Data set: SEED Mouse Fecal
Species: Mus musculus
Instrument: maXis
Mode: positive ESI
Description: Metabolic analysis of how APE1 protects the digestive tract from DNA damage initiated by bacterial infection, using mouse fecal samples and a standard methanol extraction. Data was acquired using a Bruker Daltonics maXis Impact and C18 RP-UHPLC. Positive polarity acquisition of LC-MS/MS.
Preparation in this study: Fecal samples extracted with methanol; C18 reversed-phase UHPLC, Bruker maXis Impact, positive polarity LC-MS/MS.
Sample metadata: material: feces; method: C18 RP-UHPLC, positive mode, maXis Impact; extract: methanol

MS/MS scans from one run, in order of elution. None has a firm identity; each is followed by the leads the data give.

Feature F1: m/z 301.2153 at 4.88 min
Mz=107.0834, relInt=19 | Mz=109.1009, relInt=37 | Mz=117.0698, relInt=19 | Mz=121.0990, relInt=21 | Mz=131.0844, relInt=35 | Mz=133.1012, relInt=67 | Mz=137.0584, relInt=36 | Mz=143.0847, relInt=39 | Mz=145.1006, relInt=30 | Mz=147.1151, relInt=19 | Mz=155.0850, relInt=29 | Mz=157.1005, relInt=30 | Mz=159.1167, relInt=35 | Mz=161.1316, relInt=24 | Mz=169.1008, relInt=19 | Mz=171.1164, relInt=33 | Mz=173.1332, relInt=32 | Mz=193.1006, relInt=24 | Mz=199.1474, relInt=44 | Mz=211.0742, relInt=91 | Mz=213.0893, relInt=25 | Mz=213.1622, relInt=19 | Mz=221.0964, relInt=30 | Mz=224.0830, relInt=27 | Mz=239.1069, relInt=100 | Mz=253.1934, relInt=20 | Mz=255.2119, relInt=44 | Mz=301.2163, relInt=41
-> Ion formula C20H29O2+; adduct and structure open. Confidence 0.99.

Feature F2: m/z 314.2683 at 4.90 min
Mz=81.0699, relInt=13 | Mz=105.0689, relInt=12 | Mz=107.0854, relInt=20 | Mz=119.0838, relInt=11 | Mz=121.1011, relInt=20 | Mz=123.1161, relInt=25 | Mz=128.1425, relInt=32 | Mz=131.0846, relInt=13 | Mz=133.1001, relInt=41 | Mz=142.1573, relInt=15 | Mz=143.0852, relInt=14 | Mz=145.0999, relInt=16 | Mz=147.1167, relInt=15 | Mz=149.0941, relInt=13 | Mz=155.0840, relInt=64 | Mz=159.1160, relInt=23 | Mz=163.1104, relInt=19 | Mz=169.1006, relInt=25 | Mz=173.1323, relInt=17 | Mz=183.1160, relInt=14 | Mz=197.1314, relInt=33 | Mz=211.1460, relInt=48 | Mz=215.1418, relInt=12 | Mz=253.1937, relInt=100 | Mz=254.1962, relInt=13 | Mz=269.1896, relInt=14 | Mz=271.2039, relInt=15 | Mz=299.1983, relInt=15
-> Tentative composition C18H36NO3+.

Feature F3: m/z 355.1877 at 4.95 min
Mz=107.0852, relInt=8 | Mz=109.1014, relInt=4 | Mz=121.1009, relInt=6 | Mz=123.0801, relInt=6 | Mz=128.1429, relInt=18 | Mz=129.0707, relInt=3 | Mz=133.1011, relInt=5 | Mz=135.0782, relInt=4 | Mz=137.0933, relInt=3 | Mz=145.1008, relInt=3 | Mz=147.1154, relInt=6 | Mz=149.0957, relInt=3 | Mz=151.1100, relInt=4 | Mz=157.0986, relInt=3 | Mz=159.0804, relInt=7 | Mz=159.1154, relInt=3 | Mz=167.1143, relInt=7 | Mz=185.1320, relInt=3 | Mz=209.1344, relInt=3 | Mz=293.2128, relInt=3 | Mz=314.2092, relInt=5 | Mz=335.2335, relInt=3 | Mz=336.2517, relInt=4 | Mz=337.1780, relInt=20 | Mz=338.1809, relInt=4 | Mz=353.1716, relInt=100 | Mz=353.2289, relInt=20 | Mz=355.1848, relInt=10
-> Ion formula C20H28NaO4+; adduct and structure open. A better scan would help confirm this.

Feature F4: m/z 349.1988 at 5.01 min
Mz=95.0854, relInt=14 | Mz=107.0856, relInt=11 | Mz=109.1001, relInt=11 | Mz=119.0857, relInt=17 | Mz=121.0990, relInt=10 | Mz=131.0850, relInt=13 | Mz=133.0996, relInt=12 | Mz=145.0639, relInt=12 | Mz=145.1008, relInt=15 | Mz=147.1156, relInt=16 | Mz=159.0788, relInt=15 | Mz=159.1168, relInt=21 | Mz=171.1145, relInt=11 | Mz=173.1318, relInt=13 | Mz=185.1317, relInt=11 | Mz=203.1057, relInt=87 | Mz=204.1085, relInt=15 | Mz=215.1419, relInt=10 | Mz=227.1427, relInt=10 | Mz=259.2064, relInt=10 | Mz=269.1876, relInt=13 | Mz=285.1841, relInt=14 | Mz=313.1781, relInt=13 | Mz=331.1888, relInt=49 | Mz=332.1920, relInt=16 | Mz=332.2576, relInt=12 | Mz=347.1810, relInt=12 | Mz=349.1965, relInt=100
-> Losses from the precursor: 2 H2O to 313.1781. Small ions: 173.1318 C13H17+, 147.1156 C11H15+, 145.1008 C11H13+, 131.0850 C10H11+, 109.1001 C8H13+, 107.0856 C8H11+, 95.0854 C7H11+. Ranked ion formulas (unconfirmed): C20H29O5+ (score 0.82, explains 68%). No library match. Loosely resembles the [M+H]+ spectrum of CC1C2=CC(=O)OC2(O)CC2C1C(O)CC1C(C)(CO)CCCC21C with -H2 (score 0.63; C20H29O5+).

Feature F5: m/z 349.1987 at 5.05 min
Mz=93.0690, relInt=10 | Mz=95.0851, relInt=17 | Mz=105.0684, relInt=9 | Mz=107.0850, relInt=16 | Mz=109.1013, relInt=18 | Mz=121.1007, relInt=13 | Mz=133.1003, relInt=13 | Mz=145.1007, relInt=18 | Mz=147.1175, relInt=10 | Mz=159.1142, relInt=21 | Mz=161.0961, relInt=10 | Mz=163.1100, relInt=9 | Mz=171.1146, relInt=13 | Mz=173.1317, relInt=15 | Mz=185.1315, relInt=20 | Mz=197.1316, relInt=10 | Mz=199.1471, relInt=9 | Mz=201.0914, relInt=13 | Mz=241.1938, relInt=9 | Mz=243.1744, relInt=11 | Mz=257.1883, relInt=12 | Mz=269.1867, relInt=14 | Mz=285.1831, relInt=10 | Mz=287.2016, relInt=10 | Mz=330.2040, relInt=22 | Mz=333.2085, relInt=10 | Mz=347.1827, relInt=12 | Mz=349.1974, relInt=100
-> Losses from the precursor: CH2O2 + H2O to 285.1831. Tentative composition C20H29O5+. A better scan would help confirm this. Confidence 0.83.

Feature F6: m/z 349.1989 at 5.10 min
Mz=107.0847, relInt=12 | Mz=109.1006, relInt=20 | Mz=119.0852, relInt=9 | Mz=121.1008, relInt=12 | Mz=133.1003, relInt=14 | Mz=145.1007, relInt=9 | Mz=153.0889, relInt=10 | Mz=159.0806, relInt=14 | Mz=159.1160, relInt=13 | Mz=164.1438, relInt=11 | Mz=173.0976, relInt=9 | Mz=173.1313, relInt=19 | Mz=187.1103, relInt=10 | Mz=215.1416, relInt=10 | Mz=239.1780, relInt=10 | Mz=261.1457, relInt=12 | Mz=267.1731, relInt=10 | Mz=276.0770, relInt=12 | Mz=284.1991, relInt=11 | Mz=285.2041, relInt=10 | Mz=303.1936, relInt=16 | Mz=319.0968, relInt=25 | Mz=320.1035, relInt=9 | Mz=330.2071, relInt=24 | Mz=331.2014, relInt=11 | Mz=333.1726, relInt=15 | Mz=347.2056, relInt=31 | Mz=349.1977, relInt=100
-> Losses from the precursor: CH2O2 to 303.1936. Tentative composition C20H29O5+. A better scan would help confirm this.

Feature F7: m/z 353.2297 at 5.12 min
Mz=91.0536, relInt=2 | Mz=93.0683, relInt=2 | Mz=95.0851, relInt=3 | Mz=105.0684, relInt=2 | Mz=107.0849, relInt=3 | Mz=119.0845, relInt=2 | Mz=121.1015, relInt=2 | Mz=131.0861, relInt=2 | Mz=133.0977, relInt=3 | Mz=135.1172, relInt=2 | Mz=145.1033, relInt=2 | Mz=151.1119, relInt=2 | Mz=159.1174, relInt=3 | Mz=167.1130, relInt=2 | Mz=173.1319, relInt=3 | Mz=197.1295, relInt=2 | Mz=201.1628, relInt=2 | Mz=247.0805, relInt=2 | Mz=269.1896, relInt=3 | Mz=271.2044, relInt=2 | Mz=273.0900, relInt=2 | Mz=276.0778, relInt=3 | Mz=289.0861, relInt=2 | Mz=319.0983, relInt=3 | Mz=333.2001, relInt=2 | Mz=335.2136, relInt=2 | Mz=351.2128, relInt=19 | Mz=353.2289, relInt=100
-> Tentative composition C20H33O5+. A better scan would help confirm this.

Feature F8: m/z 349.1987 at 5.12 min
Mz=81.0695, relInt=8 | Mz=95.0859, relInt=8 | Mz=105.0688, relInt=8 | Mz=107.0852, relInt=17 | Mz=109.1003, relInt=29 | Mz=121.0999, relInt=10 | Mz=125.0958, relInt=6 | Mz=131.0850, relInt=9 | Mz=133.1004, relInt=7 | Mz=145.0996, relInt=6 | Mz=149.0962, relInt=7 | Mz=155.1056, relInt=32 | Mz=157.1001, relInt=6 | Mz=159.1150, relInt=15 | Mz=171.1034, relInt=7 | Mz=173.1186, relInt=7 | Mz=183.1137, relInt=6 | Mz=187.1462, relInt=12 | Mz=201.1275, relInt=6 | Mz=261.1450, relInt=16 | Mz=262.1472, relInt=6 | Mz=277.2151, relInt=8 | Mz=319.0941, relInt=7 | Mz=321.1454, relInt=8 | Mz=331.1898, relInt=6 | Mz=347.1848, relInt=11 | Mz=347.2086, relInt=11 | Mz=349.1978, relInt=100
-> Losses from the precursor: C6H10O5 to 187.1462. Tentative composition C20H29O5+. Confidence 0.55.

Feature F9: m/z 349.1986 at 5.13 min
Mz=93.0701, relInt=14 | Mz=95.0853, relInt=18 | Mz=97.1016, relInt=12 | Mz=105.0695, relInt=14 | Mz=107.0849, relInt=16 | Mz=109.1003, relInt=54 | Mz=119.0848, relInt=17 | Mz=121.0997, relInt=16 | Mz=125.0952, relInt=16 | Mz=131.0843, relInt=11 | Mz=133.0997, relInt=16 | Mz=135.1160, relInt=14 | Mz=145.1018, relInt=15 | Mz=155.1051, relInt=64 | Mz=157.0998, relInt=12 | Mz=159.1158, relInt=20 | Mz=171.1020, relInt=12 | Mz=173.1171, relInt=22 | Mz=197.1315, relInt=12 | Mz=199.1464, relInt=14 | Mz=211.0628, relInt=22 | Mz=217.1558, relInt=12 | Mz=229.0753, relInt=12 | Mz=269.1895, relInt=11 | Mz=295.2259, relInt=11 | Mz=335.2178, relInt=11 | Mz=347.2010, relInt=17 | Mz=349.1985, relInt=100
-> Losses from the precursor: C5H8O4 to 217.1558. Ion formula C20H29O5+; adduct and structure open. A better scan would help confirm this. Confidence 0.91.

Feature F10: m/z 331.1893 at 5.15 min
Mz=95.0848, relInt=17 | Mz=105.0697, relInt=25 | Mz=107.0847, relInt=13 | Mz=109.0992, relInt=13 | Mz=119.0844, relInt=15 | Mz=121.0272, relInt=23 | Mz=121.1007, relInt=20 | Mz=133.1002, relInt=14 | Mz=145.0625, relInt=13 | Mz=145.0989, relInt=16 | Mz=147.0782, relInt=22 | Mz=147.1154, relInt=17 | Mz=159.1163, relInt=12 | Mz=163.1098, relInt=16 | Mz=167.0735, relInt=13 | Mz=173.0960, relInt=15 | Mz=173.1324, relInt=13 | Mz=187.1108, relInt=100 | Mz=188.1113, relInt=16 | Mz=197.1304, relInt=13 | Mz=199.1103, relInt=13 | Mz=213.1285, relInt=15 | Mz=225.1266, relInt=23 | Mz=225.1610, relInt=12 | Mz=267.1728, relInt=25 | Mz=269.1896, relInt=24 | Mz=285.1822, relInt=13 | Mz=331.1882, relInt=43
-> Losses from the precursor: CH2O2 to 285.1822, CH2O2 + H2O to 267.1728. C20H27O4+; most likely C20H26O4 as [M+H]+. No structure assigned. Confidence 0.71.

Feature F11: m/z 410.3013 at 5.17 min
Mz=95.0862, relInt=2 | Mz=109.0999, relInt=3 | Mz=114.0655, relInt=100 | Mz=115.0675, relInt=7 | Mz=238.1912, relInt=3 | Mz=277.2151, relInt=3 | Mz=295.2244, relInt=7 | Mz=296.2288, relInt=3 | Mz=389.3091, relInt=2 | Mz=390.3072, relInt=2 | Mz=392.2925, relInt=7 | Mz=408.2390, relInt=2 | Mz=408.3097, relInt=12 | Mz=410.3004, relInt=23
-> Small ions: 114.0655 C4H8N3O+. Ranked ion formulas (unconfirmed): C22H40N3O4+ (score 0.43, explains 47%). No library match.

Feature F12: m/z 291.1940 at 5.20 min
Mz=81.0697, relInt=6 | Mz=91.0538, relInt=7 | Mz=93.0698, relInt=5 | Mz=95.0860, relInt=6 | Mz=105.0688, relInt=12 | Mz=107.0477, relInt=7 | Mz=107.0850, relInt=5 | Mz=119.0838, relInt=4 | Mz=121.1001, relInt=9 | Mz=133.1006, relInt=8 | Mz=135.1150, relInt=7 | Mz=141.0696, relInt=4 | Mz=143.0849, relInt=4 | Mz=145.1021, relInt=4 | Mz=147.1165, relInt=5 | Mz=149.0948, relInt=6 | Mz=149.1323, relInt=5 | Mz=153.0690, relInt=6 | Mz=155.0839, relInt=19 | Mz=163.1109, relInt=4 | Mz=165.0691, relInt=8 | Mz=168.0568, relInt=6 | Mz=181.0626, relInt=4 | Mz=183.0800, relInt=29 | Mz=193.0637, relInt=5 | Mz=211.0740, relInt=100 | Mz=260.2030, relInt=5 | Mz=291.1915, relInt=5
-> Ion formula C18H27O3+; adduct and structure open. A better scan would help confirm this. Some main peaks are unassigned, so the spectrum may be mixed.

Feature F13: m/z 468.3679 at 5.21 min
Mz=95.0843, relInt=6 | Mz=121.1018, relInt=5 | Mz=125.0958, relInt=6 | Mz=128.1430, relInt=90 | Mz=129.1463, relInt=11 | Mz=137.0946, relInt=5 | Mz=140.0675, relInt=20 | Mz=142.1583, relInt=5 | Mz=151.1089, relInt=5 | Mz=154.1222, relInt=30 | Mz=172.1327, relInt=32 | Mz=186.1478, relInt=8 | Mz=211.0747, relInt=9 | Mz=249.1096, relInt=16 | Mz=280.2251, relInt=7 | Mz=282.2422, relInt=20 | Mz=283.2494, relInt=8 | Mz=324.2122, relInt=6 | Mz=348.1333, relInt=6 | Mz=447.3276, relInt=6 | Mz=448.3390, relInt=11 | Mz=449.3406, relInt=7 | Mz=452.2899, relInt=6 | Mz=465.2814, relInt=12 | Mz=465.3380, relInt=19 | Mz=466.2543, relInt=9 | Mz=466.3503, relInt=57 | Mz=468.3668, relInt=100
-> Tentative composition C27H50NO5+. Confidence 0.53.

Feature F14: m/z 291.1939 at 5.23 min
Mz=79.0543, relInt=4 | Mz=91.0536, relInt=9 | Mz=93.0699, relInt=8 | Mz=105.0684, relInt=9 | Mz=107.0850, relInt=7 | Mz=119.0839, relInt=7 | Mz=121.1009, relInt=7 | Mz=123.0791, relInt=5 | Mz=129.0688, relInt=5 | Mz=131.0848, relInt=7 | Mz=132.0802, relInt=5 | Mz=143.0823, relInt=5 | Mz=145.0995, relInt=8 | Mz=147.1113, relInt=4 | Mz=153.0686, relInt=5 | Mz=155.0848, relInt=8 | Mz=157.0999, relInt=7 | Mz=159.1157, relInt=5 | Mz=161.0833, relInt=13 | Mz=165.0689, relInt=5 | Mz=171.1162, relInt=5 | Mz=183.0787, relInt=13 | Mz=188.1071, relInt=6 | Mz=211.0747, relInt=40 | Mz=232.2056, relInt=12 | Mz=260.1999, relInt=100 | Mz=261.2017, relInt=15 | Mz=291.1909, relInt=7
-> Ion formula C18H27O3+; adduct and structure open. A better scan would help confirm this. Some main peaks are unassigned, so the spectrum may be mixed.

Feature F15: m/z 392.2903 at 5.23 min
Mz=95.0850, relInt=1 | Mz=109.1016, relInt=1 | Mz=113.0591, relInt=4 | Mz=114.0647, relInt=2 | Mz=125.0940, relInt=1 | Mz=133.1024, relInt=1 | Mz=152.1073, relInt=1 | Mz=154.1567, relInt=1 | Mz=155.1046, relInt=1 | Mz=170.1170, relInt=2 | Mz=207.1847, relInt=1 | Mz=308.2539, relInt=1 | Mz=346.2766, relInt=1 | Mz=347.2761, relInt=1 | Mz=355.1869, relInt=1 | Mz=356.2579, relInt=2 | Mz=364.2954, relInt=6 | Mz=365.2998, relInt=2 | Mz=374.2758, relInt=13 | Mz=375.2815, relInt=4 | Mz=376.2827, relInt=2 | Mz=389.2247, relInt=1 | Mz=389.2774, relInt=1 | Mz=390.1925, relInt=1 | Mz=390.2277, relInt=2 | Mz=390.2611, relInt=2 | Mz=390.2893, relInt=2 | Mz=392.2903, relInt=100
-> Losses from the precursor: CO to 364.2954. Small ions: 170.1170 C9H16NO2+, 113.0591 C6H9O2+, 95.0850 C7H11+. Formula: undetermined. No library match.

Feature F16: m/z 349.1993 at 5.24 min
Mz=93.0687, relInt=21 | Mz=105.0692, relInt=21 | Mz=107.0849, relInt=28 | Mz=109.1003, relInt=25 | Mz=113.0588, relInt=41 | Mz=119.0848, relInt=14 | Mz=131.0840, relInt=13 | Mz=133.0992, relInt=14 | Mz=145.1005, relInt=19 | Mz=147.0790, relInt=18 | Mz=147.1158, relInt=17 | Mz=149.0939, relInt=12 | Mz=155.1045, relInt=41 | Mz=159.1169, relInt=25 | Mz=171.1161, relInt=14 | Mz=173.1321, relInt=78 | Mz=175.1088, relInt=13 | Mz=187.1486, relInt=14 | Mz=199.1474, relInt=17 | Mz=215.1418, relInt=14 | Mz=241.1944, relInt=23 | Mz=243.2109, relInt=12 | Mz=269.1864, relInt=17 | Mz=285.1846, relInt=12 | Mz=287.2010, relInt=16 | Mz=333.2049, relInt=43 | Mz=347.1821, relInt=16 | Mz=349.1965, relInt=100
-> Small ions: 173.1321 C13H17+, 147.1158 C11H15+, 145.1005 C11H13+, 119.0848 C9H11+, 109.1003 C8H13+, 107.0849 C8H11+, 105.0692 C8H9+, 93.0687 C7H9+. Formula: undetermined. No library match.

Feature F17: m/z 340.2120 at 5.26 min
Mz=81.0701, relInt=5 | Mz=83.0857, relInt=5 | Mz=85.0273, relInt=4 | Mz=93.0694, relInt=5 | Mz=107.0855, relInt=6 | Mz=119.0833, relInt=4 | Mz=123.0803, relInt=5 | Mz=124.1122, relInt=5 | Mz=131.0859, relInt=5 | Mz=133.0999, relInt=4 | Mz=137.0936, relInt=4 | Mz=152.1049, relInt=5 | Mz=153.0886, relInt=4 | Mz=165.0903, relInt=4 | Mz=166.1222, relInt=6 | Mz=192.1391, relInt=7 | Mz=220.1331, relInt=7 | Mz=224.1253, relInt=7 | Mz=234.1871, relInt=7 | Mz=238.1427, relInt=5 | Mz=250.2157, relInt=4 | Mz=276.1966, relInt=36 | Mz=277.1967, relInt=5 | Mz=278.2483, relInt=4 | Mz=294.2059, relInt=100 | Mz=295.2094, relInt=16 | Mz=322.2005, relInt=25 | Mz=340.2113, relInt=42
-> Losses from the precursor: H2O to 322.2005, CH2O2 to 294.2059, CH2O2 + H2O to 276.1966. Ion formula C18H30NO5+; adduct and structure open. A better scan would help confirm this. Confidence 0.92.

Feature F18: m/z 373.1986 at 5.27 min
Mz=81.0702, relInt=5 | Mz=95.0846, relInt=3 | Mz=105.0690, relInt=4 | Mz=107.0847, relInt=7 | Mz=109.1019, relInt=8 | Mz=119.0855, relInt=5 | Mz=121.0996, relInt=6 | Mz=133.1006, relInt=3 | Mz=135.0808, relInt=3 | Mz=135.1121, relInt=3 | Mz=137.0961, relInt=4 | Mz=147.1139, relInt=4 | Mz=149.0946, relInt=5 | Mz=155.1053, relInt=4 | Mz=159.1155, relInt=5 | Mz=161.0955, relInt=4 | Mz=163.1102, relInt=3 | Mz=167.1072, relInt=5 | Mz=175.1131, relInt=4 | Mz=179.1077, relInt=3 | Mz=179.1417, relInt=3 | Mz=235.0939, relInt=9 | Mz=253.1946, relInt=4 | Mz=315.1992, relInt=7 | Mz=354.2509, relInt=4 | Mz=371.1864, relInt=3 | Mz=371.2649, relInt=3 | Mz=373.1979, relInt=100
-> Small ions: 159.1155 C12H15+, 137.0961 C9H13O+, 135.1121 C5H15N2O2+, 119.0855 C9H11+, 107.0847 C8H11+, 105.0690 C8H9+, 95.0846 C7H11+, 81.0702 C6H9+. Formula: undetermined. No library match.

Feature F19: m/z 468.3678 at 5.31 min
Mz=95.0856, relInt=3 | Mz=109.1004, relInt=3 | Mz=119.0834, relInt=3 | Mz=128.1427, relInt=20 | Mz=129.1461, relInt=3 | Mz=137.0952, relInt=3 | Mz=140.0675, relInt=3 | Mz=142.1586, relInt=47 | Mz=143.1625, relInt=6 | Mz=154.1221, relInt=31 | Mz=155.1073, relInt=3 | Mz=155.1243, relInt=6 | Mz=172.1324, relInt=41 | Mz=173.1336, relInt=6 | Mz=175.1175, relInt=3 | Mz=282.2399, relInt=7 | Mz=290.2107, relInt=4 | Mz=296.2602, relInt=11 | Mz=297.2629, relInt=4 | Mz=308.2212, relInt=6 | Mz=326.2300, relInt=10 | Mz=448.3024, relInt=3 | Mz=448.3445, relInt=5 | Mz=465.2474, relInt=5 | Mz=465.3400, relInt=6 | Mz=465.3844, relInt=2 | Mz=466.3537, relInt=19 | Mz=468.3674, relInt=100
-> Small ions: 172.1324 C9H18NO2+, 154.1221 C9H16NO+, 142.1586 C9H20N+, 137.0952 C9H13O+, 128.1427 C8H18N+, 109.1004 C8H13+, 95.0856 C7H11+. Ranked ion formulas (unconfirmed): C27H50NO5+ (score 0.79, explains 53%). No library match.
